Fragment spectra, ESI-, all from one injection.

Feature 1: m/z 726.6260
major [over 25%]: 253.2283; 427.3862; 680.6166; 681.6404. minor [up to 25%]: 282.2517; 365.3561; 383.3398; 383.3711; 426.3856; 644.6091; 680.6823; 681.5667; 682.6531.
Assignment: Tentative composition C43H84NO7-. Retention time: 5.7 min. CE 20.

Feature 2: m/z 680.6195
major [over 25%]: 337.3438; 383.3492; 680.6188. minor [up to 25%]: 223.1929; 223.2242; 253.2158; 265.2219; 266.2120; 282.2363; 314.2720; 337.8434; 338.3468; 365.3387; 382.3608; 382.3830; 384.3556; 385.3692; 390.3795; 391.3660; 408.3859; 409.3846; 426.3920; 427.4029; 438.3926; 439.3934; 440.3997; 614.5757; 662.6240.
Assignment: Ion formula C42H82NO5-; adduct and structure open. This scan alone may not settle the call. Retention time: 5.7 min. CE 20.

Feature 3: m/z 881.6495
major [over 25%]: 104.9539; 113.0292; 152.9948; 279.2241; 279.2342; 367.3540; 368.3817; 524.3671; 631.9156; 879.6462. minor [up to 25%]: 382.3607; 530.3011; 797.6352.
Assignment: Tentative composition C54H89O9-. This scan alone may not settle the call. Much of the strong signal is not assigned to this ion. Retention time: 5.7 min. CE 20.

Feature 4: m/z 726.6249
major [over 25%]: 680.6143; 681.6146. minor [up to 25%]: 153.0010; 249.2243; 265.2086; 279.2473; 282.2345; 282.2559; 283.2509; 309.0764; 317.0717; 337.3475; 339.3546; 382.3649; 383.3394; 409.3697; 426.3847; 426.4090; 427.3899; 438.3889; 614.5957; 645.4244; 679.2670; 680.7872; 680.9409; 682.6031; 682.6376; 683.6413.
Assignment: Ion formula C43H84NO7-; adduct and structure open. This scan alone may not settle the call. Retention time: 5.7 min. CE 20.
Peak formulas, by exact mass: 682.6376: C42H84NO5- (CO2 lost); 680.6143: C42H82NO5- (CH2O2 lost)

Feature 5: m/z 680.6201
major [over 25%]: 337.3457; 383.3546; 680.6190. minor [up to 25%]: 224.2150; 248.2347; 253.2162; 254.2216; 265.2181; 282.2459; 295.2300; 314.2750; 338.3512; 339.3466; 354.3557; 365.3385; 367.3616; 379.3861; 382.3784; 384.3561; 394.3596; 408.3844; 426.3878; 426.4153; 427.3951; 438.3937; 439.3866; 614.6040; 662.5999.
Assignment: C42H82NO5-; most likely C42H83NO5 as [M-H]-. No structure assigned. This scan alone may not settle the call. Retention time: 5.7 min. CE 20.
Peak formulas, by exact mass: 680.6190: C42H82NO5- (precursor); 614.6040: C38H80NO4- (C4H2O lost); 438.3937: C27H52NO3-; 383.3546: C24H47O3-; 337.3457: C23H45O-; 265.2181: C17H29O2-; 253.2162: C16H29O2-

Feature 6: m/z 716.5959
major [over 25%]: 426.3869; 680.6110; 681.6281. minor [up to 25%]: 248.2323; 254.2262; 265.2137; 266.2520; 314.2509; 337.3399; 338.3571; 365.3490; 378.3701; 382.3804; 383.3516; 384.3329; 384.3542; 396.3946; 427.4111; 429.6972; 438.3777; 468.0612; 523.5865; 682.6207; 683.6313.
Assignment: Ion formula C42H83ClNO5-; adduct and structure open. This ion alone may not settle the call. Retention time: 5.7 min. CE 20.
Peak formulas, by exact mass: 426.3869: C27H53ClN-; 383.3516: C24H47O3-

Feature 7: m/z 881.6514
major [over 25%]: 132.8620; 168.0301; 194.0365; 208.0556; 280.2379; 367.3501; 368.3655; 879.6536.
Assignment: Tentative composition C54H89O9-. This scan alone may not settle the call. Retention time: 5.7 min. CE 20.

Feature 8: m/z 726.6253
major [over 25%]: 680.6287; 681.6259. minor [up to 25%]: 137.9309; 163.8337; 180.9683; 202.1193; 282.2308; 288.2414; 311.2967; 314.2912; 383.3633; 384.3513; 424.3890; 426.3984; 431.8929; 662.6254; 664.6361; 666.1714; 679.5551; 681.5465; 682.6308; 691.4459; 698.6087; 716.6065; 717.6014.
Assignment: Ion formula C43H84NO7-; adduct and structure open. This scan alone may not settle the call. Retention time: 5.7 min. CE 20.

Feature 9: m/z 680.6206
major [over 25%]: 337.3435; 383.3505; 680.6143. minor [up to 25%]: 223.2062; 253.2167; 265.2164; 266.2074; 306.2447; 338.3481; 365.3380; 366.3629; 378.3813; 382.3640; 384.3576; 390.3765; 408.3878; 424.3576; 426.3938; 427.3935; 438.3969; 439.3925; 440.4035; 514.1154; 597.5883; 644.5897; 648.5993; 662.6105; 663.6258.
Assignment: Ion formula C42H82NO5-; adduct and structure open. Retention time: 5.7 min. CE 20.
Peak formulas, by exact mass: 680.6143: C42H82NO5- (precursor); 662.6105: C42H80NO4- (H2O lost); 438.3969: C27H52NO3-; 426.3938: C26H52NO3-; 383.3505: C24H47O3-; 306.2447: C19H32NO2-; 265.2164: C17H29O2-; 253.2167: C16H29O2-; 223.2062: C15H27O-

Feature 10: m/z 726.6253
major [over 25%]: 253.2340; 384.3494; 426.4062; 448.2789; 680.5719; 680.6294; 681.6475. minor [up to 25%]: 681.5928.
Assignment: Tentative composition C43H84NO7-. This scan alone may not settle the call. Retention time: 5.7 min. CE 20.

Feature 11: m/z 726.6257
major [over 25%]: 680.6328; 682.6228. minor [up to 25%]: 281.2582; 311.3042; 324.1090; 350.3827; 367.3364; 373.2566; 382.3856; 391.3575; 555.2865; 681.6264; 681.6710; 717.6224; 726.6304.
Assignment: Ion formula C43H84NO7-; adduct and structure open. This scan alone may not settle the call. Retention time: 5.7 min. CE 20.

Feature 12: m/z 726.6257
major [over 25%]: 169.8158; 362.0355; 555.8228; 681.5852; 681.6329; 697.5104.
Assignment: Tentative composition C43H84NO7-. This scan alone may not settle the call. Retention time: 5.7 min. CE 20.

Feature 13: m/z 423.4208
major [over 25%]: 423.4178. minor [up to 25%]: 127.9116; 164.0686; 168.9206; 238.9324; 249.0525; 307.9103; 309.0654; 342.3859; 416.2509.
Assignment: Tentative composition C28H55O2-. This scan alone may not settle the call. Retention time: 5.7 min. CE 20.

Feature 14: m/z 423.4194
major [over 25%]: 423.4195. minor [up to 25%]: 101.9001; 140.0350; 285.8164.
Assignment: Tentative composition C28H55O2-. Retention time: 5.8 min. CE 20.

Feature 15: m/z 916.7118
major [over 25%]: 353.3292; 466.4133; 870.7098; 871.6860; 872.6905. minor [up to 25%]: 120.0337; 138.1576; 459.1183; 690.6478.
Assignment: Tentative composition C51H98NO12-. Retention time: 5.8 min. CE 20.

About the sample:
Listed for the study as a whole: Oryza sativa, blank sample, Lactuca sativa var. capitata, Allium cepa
Mass spectrometer: Waters Xevo G2 Q-Tof
Run details: tissue: leaf, stem; cultivar: Big smile; growth med: soil (promix and vermiculite); organism: Helianthus annuus
Project: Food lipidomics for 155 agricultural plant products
